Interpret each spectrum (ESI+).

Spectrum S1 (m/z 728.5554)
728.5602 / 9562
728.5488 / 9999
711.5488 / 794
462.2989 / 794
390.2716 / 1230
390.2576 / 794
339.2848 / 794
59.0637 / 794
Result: Tentative composition C41H79NO7P+. Retention 12.4 min.
Peak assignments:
  728.5602 precursor
  462.2989 C23H45NO6P+

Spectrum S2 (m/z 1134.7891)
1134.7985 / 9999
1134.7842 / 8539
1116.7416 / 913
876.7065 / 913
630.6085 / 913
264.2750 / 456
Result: Tentative composition C60H112NO18+. Retention 13.9 min.
Peak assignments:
  1134.7985 precursor
  1134.7842 precursor
  630.6085 C38H80NO5+
Possible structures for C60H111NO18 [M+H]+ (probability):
  46% CCCCCCCCC=CCCCCCCCCCCCCCC(=O)NC(COC1OC(CO)C(OC2OC(CO)C(OC3OC(CO)C(O)C(O)C3O)C(O)C2O)C(O)C1O)C(O)C=CCCCCCCCCCCCCC
  54% other

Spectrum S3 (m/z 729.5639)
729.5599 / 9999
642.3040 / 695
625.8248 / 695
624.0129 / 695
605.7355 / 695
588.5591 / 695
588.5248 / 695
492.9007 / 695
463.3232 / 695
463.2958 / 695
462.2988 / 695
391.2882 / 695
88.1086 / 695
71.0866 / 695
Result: Tentative composition C41H79NO7P+. The selected precursor is its M+1 isotope peak. Retention 12.4 min.

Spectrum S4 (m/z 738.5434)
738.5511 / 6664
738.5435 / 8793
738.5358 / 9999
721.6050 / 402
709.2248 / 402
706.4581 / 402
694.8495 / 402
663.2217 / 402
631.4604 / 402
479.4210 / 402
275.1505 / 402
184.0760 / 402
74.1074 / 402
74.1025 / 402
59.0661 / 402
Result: Tentative composition C42H77NO7P+. Retention 10.3 min.

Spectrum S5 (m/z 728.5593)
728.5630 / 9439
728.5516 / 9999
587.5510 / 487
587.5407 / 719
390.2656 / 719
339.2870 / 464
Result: Likely formula C41H78NO7P ([M+H]+, ion C41H79NO7P+). Class: Glycerophospholipids. Retention 12.4 min.
Peak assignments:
  728.5630 precursor
  728.5516 precursor
  587.5510 C36H76O3P+
  587.5407 C39H71O3+
  390.2656 C23H36NO4+
  339.2870 C21H39O3+

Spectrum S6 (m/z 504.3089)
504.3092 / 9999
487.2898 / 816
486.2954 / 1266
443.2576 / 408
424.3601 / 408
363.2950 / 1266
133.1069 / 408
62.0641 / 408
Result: Tentative composition C25H47NO7P+. Retention 2.8 min.

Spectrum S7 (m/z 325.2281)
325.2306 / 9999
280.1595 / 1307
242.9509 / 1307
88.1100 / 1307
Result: Tentative composition C21H29N2O+. This scan alone may not settle the call. Retention 0.8 min.

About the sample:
Sample origin: Homo sapiens
Preparation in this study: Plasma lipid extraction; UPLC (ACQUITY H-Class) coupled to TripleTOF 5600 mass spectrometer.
Sample metadata: material: plasma
Data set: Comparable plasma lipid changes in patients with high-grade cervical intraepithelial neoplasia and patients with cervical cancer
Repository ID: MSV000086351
